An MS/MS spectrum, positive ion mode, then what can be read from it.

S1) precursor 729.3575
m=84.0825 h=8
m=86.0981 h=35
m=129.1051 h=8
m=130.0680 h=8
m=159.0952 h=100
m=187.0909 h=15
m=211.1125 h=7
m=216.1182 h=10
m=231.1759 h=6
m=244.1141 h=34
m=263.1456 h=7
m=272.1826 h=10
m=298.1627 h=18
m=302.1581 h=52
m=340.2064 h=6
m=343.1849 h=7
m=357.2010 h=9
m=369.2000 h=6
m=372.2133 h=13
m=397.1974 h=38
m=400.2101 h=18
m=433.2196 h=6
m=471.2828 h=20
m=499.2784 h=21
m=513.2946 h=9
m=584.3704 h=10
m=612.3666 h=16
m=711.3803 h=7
Ion formula probably C34H49N8O10+. Retention time: 5.8 min.
Assigned peaks: 211.1125 C15H15O+; 244.1141 C6H18N3O7+; 263.1456 C8H19N6O4+; 272.1826 C10H22N7O2+; 298.1627 C11H20N7O3+; 302.1581 C10H20N7O4+; 340.2064 C25H26N+; 343.1849 C12H23N8O4+; 369.2000 C14H25N8O4+; 400.2101 C19H26N7O3+; 584.3704 C31H48N6O5+•

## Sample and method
Organism: Burkholderia
Acquired on: Orbitrap ID-X
Study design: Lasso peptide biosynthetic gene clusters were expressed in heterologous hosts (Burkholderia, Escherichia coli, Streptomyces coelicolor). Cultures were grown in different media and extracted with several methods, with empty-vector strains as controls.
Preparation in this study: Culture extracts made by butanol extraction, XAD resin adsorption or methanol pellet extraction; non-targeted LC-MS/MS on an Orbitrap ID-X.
Run details: method: Orbitrap ID-X LC-MS/MS; medium: 2S4G; extract: butanol
Title: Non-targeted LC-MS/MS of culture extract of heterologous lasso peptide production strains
